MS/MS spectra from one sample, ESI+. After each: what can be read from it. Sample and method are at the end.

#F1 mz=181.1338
79.054 (6, C6H7+), 82.065 (10, C5H8N+), 91.054 (8, C7H7+), 93.070 (7, C7H9+), 95.049 (5, C6H7O+), 97.065 (5, C6H9O+), 97.991 (4), 107.049 (6, C7H7O+), 111.968 (75), 121.065 (7, C8H9O+), 121.101 (13, C9H13+), 123.042 (25), 123.080 (100, C8H11O+), 125.107 (15, C7H13N2+), 129.979 (32), 135.080 (11, C9H11O+), 136.040 (5), 136.076 (20, C8H10NO+), 139.075 (8), 139.963 (18), 139.982 (6), 140.068 (19), 152.081 (6), 153.103 (70, C8H13N2O+), 157.974 (17), 157.993 (6), 163.076 (7), 164.034 (9), 181.134 (21, precursor)
Assignment: Ion formula probably C10H17N2O+. It comes off at 1.6 min.

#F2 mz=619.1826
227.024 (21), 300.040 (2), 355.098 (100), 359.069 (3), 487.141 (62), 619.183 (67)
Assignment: Neutral losses: C5H8O4 to 487.141. Candidate ion formulas, none certain: C21H35N2O19+, score 0.15. It comes off at 1.7 min.

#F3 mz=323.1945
93.031 (1, C4H6NaO+), 96.042 (14, C3H7NNaO+), 110.097 (5, C7H12N+), 118.086 (6, C5H12NO2+), 123.042 (2, C5H8NaO2+), 134.058 (2, C6H9NNaO+), 138.127 (2, C9H16N+), 140.107 (3, C8H14NO+), 168.138 (11, C10H18NO+), 177.113 (2), 185.128 (2, C9H17N2O2+), 190.120 (5, C10H17NNaO+), 221.849 (2), 230.151 (2, C13H21NNaO+), 235.131 (5, C12H20NaO3+), 249.158 (4, C12H22N2NaO2+), 263.173 (14, C13H24N2NaO2+), 264.181 (4), 265.104 (5), 279.120 (2), 305.136 (5), 323.194 (100, precursor)
Assignment: Ion formula probably C15H28N2NaO4+. It comes off at 2.1 min.

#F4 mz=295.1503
79.055 (1, C6H7+), 90.977 (9), 118.091 (1), 123.042 (7, C5H8NaO2+), 158.964 (3), 161.095 (1, C11H13O+), 179.068 (7, C8H12NaO3+), 181.816 (1), 195.099 (8, C9H16NaO3+), 207.099 (2, C10H16NaO3+), 237.110 (22, C11H18NaO4+), 277.142 (3, C14H22NaO4+), 295.152 (100, precursor)
Assignment: Ion formula probably C14H24NaO5+. It comes off at 2.2 min.

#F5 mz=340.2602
83.049 (6, C5H7O+), 97.065 (5, C6H9O+), 101.060 (3), 111.081 (3), 112.076 (7, C6H10NO+), 113.060 (13, C6H9O2+), 140.107 (29, C8H14NO+), 155.131 (100), 170.118 (75, C9H16NO2+), 213.049 (4), 227.287 (3), 248.283 (3), 322.239 (3)
Assignment: Ion formula probably C18H34N3O3+. It comes off at 2.4 min.

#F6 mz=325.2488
83.049 (3), 97.065 (2), 112.075 (4), 113.060 (6, C6H9O2+), 123.042 (8), 133.906 (2), 140.107 (23, C8H14NO+), 153.950 (2), 155.131 (100), 170.118 (29, C9H16NO2+), 179.068 (7), 183.063 (7), 193.084 (18), 237.110 (14), 267.119 (5), 305.879 (2), 307.239 (14, C18H31N2O2+), 325.247 (14, precursor)
Assignment: Ion formula probably C18H33N2O3+. It comes off at 2.4 min.

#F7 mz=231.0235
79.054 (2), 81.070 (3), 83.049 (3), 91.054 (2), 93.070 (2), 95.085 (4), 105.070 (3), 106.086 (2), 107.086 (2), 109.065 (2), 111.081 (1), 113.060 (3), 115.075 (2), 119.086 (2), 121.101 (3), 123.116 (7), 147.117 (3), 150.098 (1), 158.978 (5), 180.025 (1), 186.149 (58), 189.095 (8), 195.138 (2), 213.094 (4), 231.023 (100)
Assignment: Not annotated. It comes off at 2.5 min.

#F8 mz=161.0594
91.054 (2), 95.049 (3), 103.054 (3), 105.034 (100, C7H5O+ benzoyl), 105.070 (9, C8H9+), 115.054 (20, C9H7+), 117.070 (11, C9H9+), 133.065 (85, C9H9O+), 138.034 (3), 161.060 (91, precursor)
Assignment: Likely 3-Benzoylpropionic acid, O=C(O)CCC(=O)c1ccccc1 (C10H10O3, [M+H-H2O]+). It comes off at 2.8 min.
Possible structures for C10H10O3 [M+H-H2O]+ (probability): 3-Benzoylpropionic acid, O=C(O)CCC(=O)c1ccccc1, p=0.80 | none of these, p=0.20

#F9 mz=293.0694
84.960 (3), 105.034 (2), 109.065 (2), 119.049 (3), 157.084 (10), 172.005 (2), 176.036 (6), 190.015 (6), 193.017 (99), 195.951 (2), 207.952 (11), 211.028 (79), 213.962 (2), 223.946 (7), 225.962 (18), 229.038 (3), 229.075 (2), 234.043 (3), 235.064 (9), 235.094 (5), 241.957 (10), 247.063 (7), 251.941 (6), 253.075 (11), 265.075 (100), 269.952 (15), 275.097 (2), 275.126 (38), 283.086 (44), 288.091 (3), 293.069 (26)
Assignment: Reads as metal adduct ion. It comes off at 2.9 min.

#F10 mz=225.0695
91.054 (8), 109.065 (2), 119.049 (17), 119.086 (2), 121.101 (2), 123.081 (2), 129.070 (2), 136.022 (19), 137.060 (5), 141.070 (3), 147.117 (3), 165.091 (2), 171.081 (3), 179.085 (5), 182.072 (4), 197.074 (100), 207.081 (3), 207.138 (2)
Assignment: Neutral losses: CO to 197.074. Candidate ion formulas, none certain: C10H13N2O2S+, score 0.63. Top candidate: [M+H]+ of C10H12N2O2S. If C10H13N2O2S+: fragment formulas: 197.074 C9H13N2OS+, 137.060 C8H9O2+, 136.022 C7H6NS+, 119.049 C8H7O+, 91.054 C7H7+. It comes off at 2.9 min.

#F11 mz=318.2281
84.960 (84), 93.070 (10, C7H9+), 95.050 (9, C6H7O+), 95.085 (30, C7H11+), 97.065 (52, C6H9O+), 99.044 (19, C5H7O2+), 101.060 (44, C5H9O2+), 102.970 (9), 107.086 (10, C8H11+), 109.065 (41, C7H9O+), 109.101 (27, C8H13+), 111.081 (15, C7H11O+), 113.060 (26, C6H9O2+), 115.075 (12, C6H11O2+), 118.086 (8, C5H12NO2+), 119.085 (11, C9H11+), 123.080 (40, C8H11O+), 125.060 (8, C7H9O2+), 125.096 (11, C8H13O+), 137.096 (38, C9H13O+), 139.075 (10, C8H11O2+), 155.107 (27, C9H15O2+), 159.117 (11, C12H15+), 165.091 (16, C10H13O2+), 169.086 (30, C9H13O3+), 171.102 (8, C9H15O3+), 179.106 (15), 183.101 (14), 207.101 (8), 225.112 (8), 225.985 (14), 243.996 (12), 253.980 (100), 271.990 (45), 300.194 (7), 301.146 (9)
Assignment: Ion formula probably C16H32NO5+. Another ion of the same compound would help confirm this. It comes off at 2.9 min.

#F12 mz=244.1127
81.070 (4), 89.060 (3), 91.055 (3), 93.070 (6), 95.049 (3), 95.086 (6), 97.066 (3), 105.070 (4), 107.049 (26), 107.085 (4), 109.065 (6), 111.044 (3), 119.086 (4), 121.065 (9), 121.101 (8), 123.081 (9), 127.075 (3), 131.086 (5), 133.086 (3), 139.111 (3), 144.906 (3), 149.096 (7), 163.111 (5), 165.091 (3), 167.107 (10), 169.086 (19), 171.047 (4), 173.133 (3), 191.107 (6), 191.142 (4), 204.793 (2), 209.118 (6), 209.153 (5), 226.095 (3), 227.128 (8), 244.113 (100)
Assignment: Small ions: 149.096 C10H13O+, 123.081 C8H11O+, 121.101 C9H13+, 121.065 C8H9O+, 119.086 C9H11+, 111.044 C6H7O2+, 109.065 C7H9O+, 107.085 C8H11+, 105.070 C8H9+, 97.066 C6H9O+, 95.086 C7H11+, 93.070 C7H9+, 91.055 C7H7+, 89.060 C4H9O2+, 81.070 C6H9+. It comes off at 3.0 min.

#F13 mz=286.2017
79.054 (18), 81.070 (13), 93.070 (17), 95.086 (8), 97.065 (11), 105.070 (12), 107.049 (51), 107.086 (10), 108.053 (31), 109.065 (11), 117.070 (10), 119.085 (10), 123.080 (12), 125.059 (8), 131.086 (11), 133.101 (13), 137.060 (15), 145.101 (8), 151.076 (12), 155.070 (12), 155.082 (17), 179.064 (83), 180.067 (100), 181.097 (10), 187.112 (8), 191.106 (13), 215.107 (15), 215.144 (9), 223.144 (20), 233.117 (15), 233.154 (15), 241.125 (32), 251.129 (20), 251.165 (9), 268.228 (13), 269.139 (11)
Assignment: Composition C15H28NO4+; not identified further. A better scan would help confirm this. Much of the strong signal is not assigned to this ion. It comes off at 3.0 min.

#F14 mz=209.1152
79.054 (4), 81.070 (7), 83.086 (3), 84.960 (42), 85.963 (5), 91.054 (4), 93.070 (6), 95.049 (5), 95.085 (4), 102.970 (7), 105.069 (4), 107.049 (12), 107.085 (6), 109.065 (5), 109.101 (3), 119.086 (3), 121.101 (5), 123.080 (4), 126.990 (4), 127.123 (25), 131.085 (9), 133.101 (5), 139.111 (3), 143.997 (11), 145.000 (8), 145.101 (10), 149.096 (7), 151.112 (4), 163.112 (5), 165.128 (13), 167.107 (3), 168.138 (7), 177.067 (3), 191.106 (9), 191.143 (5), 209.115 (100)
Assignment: Ion formula probably C10H18NaO3+. This spectrum alone may not be enough to confirm it. It comes off at 3.2 min.

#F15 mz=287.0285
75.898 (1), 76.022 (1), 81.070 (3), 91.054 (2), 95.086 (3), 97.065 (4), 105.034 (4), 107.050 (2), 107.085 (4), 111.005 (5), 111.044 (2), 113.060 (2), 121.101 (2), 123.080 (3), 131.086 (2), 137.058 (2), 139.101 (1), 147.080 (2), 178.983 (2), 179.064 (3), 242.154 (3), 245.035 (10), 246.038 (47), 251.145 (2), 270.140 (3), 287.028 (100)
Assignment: Small ions: 81.070 C6H9+. It comes off at 3.2 min.

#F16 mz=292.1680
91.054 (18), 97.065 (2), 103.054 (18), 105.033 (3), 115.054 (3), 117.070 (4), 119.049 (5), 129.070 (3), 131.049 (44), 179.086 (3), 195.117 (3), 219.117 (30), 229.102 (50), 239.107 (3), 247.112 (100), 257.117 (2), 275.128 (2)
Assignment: Small ions: 103.054 C8H7+, 91.054 C7H7+. Often a marker: 91.054 (benzyl or tropylium); isomers are possible. Candidate ion formulas, none certain: C20H22NO+, score 0.23. It comes off at 3.5 min.

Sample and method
Species: Marinobacter
Mass spectrometer: Q Exactive
Preparation in this study: C18 reversed-phase UHPLC on a Thermo Q Exactive, positive polarity data-dependent MS/MS.
Dataset: Bacterial inhibitory zone exp 20190118
Keywords: bacteria
